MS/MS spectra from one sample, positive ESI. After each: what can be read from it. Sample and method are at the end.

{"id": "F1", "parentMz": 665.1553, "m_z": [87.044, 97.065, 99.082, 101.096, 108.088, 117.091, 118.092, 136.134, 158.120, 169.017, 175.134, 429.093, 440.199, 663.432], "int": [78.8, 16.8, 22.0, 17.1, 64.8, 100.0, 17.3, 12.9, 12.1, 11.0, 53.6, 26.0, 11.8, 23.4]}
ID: Low-mass fragments fit 97.065 C6H9O+, 87.044 C4H7O2+. Eluted at 8.5 min.

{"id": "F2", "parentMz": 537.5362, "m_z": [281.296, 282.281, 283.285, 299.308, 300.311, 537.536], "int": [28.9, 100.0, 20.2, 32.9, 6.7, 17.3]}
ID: Tentatively N-[2-(hexadecanoylamino)ethyl]hexadecanamide, CCCCCCCCCCCCCCCC(=O)NCCNC(=O)CCCCCCCCCCCCCCC or a related isomer (C34H68N2O2, [M+H]+). Class: Fatty Acyls. Estimated probability 0.68. Eluted at 8.5 min.
Structure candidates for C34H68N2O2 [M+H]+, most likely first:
  68% N-[2-(hexadecanoylamino)ethyl]hexadecanamide, CCCCCCCCCCCCCCCC(=O)NCCNC(=O)CCCCCCCCCCCCCCC
  32% something else

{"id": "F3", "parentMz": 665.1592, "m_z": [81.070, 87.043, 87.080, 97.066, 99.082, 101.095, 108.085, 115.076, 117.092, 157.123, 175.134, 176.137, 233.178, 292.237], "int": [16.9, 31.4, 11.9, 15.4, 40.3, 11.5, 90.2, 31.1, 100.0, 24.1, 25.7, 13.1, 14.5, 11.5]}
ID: Low-mass fragments fit 157.123 C9H17O2+, 117.092 C6H13O2+, 81.070 C6H9+. Eluted at 8.6 min.

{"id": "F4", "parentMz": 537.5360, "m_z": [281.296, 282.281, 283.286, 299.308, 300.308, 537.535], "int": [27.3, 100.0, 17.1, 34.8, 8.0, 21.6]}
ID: Tentatively N-[2-(hexadecanoylamino)ethyl]hexadecanamide, CCCCCCCCCCCCCCCC(=O)NCCNC(=O)CCCCCCCCCCCCCCC or a related isomer (C34H68N2O2, [M+H]+). Estimated probability 0.68. Eluted at 8.6 min.
Structure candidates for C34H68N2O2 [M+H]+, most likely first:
  68% N-[2-(hexadecanoylamino)ethyl]hexadecanamide, CCCCCCCCCCCCCCCC(=O)NCCNC(=O)CCCCCCCCCCCCCCC
  32% something else

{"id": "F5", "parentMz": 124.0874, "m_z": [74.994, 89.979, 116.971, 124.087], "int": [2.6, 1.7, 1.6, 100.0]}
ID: Likely formula C6H9N3 ([M+H]+, ion C6H10N3+). Eluted at 8.6 min.

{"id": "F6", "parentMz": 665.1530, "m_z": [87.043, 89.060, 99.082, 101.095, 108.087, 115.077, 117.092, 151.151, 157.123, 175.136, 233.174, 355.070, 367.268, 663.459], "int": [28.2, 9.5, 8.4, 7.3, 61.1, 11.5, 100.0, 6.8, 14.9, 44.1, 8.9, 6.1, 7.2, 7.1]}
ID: Low-mass fragments fit 117.092 C6H13O2+, 89.060 C4H9O2+. Eluted at 8.6 min.

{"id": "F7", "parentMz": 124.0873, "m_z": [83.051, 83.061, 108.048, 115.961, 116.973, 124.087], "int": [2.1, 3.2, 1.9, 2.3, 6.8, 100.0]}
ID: Ion formula probably C6H10N3+. Eluted at 8.6 min.

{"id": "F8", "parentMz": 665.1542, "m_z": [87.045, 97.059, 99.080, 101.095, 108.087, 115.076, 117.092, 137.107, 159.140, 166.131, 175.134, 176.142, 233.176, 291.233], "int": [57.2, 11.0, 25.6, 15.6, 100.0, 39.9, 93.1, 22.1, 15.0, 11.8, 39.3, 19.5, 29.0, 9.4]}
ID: Low-mass fragments fit 117.092 C6H13O2+, 87.045 C4H7O2+. Eluted at 8.6 min.

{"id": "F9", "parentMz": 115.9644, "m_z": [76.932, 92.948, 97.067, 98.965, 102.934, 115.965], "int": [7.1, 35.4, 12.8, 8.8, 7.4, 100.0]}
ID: Reads as inorganic or metal-containing ion. Estimated probability 0.65. Eluted at 8.7 min.

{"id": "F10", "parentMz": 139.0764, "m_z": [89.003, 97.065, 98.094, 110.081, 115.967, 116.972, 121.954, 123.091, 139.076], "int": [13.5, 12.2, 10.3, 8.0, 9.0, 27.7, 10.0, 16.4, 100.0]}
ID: Ion formula probably C8H11O2+. A better scan would help confirm this. Eluted at 8.7 min.

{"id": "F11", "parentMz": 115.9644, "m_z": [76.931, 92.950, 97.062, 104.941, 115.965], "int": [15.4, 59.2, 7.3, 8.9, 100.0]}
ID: Reads as inorganic or metal-containing ion. Estimated probability 0.65. Eluted at 8.7 min.

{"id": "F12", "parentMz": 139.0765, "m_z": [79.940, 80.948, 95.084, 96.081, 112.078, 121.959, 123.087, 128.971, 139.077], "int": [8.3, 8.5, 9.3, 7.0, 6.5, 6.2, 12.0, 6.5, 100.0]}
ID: Ion formula probably C8H11O2+. A better scan would help confirm this. Eluted at 8.7 min.

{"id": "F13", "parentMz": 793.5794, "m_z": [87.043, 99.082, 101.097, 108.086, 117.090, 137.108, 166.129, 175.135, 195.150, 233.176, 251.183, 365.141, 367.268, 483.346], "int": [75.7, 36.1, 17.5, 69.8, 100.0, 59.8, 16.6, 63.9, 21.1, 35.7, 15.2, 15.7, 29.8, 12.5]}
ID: Low-mass fragments fit 137.108 C8H13N2+, 101.097 C6H13O+. Eluted at 8.7 min.

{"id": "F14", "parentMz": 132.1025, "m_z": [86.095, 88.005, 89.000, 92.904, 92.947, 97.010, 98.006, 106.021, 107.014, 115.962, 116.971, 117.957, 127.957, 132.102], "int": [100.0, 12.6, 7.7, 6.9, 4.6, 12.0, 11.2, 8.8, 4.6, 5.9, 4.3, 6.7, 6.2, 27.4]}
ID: The ion is C6H14NO2+. A better scan would help confirm this. Eluted at 8.7 min.

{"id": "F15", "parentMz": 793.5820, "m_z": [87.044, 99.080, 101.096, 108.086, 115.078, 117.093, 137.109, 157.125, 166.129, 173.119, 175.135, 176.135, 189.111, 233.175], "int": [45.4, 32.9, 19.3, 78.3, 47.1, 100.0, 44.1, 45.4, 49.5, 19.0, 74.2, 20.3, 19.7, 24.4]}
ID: Low-mass fragments fit 137.109 C8H13N2+, 87.044 C4H7O2+. Eluted at 8.7 min.

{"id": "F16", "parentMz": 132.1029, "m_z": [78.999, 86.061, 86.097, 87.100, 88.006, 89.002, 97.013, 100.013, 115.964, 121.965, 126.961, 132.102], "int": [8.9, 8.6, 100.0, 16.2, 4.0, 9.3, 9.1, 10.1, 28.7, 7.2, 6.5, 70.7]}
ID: Tentatively Leucine, CC(C)CC(N)C(=O)O or a related isomer (C6H13NO2, [M+H]+). Class: Carboxylic acids and derivatives. Estimated probability 0.51. Eluted at 8.7 min.
Structure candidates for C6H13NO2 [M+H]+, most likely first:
  51% Leucine, CC(C)CC(N)C(=O)O
  7% Isoleucine, CCC(C)C(N)C(=O)O
  42% something else

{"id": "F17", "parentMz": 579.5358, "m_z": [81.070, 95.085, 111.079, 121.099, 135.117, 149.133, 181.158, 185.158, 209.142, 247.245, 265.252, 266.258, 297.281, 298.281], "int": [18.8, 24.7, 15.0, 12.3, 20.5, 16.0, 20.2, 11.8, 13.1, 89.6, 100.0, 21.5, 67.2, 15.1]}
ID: Ion formula probably C37H71O4+. A better scan would help confirm this. Eluted at 8.7 min.

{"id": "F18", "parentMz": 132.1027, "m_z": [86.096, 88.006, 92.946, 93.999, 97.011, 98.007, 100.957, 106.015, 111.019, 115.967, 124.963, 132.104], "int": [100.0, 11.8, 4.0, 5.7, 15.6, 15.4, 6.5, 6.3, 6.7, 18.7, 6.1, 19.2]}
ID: Tentatively Leucine, CC(C)CC(N)C(=O)O or a related isomer (C6H13NO2, [M+H]+). Class: Carboxylic acids and derivatives. Estimated probability 0.51. Eluted at 8.7 min.
Structure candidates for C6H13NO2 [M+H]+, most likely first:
  51% Leucine, CC(C)CC(N)C(=O)O
  7% Isoleucine, CCC(C)C(N)C(=O)O
  42% something else

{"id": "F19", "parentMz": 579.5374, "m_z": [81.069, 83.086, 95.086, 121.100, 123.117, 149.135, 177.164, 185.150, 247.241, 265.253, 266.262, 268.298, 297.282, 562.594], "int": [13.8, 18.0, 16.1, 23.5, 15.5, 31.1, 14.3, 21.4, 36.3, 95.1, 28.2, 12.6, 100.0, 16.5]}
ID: The ion is C37H71O4+. Eluted at 8.8 min.

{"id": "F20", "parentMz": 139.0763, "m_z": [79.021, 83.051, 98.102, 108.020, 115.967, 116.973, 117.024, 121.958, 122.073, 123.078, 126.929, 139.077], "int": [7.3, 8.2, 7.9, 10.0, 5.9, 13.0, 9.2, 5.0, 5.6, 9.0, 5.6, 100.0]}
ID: Ion formula probably C8H11O2+. Eluted at 8.8 min.

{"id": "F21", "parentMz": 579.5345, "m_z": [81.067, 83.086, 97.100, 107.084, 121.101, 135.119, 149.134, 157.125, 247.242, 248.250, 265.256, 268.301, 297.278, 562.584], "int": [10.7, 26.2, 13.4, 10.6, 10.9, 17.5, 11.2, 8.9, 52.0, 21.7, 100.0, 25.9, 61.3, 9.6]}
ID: Ion formula probably C37H71O4+. A better scan would help confirm this. Eluted at 8.8 min.

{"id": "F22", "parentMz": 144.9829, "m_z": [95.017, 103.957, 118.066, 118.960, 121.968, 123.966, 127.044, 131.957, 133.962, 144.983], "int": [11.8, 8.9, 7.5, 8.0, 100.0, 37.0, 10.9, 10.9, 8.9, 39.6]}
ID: Reads as inorganic or metal-containing ion. A better scan would help confirm this. Estimated probability 0.78. Eluted at 8.8 min.

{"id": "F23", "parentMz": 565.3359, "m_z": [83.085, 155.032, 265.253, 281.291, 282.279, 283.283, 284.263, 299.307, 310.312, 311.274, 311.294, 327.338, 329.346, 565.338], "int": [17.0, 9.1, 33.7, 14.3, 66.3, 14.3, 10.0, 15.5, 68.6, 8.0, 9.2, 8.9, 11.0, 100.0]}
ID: Unassigned. Eluted at 8.8 min.

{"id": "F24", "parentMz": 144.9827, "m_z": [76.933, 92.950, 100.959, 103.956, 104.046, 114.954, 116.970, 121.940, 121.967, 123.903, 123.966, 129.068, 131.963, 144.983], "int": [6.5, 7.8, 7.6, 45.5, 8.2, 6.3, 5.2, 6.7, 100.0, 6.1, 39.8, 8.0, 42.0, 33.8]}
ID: Reads as inorganic or metal-containing ion. Estimated probability 0.80. Eluted at 8.8 min.

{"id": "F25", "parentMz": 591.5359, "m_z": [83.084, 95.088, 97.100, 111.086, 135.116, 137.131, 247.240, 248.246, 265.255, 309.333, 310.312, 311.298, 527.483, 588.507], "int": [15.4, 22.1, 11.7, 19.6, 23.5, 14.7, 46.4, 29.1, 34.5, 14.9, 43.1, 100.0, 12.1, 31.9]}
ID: Ion formula probably C38H71O4+. Much of the strong signal is not assigned to this ion. Eluted at 8.8 min.

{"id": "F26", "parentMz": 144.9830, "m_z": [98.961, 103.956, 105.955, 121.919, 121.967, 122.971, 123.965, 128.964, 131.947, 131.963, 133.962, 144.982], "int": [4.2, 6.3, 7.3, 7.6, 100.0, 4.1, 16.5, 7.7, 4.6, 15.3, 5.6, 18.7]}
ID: Reads as inorganic or metal-containing ion. Estimated probability 0.80. Eluted at 8.8 min.

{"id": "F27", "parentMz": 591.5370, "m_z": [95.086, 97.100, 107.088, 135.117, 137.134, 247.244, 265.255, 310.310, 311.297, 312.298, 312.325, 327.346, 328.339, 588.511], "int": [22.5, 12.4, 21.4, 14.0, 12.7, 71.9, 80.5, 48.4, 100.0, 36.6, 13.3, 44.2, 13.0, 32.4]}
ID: The ion is C38H71O4+. Eluted at 8.8 min.

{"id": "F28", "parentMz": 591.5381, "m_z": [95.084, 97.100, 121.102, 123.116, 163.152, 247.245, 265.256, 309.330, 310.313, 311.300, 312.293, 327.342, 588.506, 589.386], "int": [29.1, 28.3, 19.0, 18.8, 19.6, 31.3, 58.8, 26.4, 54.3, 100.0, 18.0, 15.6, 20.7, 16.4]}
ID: Ion formula probably C38H71O4+. Much of the strong signal is not assigned to this ion. Eluted at 8.8 min.

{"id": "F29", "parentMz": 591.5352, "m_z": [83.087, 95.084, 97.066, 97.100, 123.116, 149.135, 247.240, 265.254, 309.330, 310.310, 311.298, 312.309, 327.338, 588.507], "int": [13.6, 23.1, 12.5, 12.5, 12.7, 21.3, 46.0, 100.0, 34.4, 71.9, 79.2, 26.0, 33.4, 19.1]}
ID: Ion formula probably C38H71O4+. A better scan would help confirm this. Much of the strong signal is not assigned to this ion. Eluted at 8.9 min.

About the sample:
Source: Homo sapiens
Mass spectrometer: maXis
Study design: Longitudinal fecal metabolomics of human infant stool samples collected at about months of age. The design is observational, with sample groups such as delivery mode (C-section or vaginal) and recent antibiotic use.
Sample metadata: material: stool; extract: 90% EtOH; clinical group: vaginal birth; treatment: antibiotic use within <1 week
Study: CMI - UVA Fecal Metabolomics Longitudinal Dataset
